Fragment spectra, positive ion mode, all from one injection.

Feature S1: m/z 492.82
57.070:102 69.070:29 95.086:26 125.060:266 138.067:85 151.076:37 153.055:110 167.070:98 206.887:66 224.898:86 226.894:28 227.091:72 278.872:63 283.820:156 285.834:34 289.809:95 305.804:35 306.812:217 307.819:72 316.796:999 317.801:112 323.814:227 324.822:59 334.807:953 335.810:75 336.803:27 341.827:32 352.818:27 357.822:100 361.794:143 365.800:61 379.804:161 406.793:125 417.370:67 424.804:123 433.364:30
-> Likely inorganic or metal-containing ion. Retention 10.8 min.

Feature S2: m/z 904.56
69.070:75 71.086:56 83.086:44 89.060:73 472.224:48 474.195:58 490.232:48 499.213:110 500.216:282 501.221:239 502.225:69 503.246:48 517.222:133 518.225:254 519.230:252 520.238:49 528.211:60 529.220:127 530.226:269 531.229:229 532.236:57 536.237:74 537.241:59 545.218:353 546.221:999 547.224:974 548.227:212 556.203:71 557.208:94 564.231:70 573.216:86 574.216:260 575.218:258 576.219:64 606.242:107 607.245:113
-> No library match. No formula scored well. By mass alone: 89.060 C4H9O2+, 71.086 C5H11+, 69.070 C5H9+. Retention 11.0 min.

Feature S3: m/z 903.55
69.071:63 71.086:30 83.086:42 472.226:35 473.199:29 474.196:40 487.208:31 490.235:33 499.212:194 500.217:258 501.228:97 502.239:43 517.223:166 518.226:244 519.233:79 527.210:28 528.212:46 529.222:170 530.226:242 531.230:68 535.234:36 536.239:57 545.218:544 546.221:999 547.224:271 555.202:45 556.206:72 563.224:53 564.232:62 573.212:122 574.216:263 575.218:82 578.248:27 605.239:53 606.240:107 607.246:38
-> Tentative composition C55H73N4O7+. The selected precursor is its M+2 isotope peak. Retention 10.9 min.

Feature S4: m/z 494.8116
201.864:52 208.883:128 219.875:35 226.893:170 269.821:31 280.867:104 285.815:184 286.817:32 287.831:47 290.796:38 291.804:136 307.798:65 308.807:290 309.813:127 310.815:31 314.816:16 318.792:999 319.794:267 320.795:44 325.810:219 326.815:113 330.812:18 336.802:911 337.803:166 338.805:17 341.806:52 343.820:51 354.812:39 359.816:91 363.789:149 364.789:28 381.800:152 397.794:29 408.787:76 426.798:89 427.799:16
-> Likely inorganic or metal-containing ion. Retention 10.8 min.

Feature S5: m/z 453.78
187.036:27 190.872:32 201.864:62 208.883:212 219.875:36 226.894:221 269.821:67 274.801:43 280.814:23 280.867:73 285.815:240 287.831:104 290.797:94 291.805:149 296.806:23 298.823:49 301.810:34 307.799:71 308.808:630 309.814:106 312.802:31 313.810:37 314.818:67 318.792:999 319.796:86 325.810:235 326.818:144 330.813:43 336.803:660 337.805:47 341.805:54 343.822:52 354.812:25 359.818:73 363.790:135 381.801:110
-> Likely inorganic or metal-containing ion. Retention 10.9 min.

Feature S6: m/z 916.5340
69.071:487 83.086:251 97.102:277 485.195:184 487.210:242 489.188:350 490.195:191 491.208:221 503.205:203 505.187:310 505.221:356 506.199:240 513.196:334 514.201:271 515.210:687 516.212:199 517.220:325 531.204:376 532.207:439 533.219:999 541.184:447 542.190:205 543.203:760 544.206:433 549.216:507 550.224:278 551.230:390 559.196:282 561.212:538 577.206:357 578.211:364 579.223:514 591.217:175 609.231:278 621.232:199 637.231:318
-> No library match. No formula scored well. By mass alone: 97.102 C7H13+, 83.086 C6H11+. Retention 11.0 min.

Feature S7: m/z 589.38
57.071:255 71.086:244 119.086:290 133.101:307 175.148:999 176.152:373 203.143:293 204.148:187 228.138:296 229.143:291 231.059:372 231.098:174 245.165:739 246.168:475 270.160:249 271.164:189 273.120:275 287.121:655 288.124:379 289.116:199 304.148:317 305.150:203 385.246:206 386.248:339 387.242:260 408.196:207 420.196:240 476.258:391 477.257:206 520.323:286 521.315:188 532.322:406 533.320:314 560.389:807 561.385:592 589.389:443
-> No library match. No formula scored well. By mass alone: 133.101 C10H13+, 119.086 C9H11+, 57.071 C4H9+. Retention 10.8 min.

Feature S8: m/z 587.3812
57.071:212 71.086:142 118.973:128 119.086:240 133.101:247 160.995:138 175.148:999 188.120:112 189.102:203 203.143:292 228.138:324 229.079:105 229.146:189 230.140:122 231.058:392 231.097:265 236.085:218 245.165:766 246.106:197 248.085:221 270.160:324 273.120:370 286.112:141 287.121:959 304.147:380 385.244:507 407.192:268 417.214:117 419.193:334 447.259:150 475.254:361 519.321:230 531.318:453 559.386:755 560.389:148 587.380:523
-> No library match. No formula scored well. By mass alone: 133.101 C10H13+, 119.086 C9H11+, 57.071 C4H9+. Retention 10.8 min.

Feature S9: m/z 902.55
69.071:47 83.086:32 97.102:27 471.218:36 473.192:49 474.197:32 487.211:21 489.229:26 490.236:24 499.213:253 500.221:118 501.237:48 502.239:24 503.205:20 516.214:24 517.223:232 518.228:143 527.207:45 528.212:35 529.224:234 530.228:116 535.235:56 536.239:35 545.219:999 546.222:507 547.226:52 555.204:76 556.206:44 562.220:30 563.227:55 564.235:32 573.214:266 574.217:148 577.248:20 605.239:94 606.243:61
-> C55H73N4O7+; most likely C55H72N4O7 as [M+H]+. No structure assigned. The selected precursor is its M+1 isotope peak. Retention 11.0 min.

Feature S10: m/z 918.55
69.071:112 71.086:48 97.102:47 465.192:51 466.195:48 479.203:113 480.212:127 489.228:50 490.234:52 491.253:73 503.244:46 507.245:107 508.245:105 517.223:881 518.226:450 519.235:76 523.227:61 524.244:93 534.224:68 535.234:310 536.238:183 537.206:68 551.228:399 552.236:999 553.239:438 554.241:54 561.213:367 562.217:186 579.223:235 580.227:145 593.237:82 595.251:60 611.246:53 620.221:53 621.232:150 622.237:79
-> Tentative composition C55H73N4O8+. Class: Tetrapyrroles and derivatives. The selected precursor is its M+1 isotope peak. Retention 10.8 min.

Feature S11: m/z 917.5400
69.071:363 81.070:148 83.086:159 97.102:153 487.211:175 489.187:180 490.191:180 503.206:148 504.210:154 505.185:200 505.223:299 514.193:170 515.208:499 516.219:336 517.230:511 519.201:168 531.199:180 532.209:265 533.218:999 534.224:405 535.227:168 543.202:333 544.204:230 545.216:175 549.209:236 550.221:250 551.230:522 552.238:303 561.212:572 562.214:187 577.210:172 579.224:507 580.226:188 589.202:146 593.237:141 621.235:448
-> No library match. No formula scored well. By mass alone: 97.102 C7H13+, 83.086 C6H11+, 69.071 C5H9+. Retention 11.0 min.

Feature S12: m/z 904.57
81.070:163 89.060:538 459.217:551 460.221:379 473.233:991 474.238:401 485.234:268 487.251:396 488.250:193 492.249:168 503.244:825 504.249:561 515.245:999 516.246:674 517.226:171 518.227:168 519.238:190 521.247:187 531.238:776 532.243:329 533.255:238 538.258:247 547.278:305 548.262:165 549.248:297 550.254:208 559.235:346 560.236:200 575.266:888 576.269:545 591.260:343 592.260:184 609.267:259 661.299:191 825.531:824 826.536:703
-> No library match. No formula scored well. By mass alone: 89.060 C4H9O2+, 81.070 C6H9+. Retention 10.8 min.

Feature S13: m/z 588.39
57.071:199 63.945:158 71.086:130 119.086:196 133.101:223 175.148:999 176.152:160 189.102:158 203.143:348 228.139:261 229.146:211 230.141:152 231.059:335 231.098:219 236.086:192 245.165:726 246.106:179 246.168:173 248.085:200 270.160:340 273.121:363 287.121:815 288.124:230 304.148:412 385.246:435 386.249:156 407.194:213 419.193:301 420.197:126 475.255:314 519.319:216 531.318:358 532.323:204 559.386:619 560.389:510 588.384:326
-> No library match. No formula scored well. By mass alone: 133.101 C10H13+, 119.086 C9H11+, 71.086 C5H11+. Retention 10.8 min.

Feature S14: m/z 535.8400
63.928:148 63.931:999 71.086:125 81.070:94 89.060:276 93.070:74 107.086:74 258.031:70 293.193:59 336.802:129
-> Likely inorganic or metal-containing ion. A better scan would help confirm this. Retention 10.7 min.

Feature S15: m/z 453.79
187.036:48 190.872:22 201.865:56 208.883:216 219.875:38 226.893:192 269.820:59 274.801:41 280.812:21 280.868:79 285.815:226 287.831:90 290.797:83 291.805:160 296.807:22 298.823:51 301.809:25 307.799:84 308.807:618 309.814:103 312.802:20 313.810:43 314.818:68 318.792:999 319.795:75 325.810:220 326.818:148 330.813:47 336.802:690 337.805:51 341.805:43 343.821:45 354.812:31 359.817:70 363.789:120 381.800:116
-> Likely inorganic or metal-containing ion. Retention 11.0 min.

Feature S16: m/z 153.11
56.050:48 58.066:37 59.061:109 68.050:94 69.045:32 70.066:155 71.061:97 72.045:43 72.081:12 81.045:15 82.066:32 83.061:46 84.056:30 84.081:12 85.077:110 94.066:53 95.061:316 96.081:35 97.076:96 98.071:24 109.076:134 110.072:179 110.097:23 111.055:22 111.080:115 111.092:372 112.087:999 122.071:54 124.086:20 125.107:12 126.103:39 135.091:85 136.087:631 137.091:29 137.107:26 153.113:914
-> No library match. No formula scored well. By mass alone: 85.077 C4H9N2+, 70.066 C4H8N+, 59.061 C2H7N2+. Retention 10.8 min.

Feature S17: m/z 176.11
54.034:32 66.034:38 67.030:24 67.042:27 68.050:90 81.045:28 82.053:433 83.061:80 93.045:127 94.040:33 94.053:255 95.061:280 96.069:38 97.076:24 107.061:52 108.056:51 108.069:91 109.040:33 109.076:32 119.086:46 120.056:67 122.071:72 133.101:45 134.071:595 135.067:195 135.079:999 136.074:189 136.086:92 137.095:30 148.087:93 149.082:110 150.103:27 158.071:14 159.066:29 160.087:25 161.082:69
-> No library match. No formula scored well. Retention 10.9 min.

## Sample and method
Species: Euphorbiaceae
MS platform: Q-Exactive Plus
Preparation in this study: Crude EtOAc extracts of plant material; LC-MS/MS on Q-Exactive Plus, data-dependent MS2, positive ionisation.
Run details: setting: New Caledonia; extract: ethyl acetate; material: plant crude extract; method: Q-Exactive Plus, ddMS2, positive mode
Project: New Caledonian Euphorbiaceae part2
Repository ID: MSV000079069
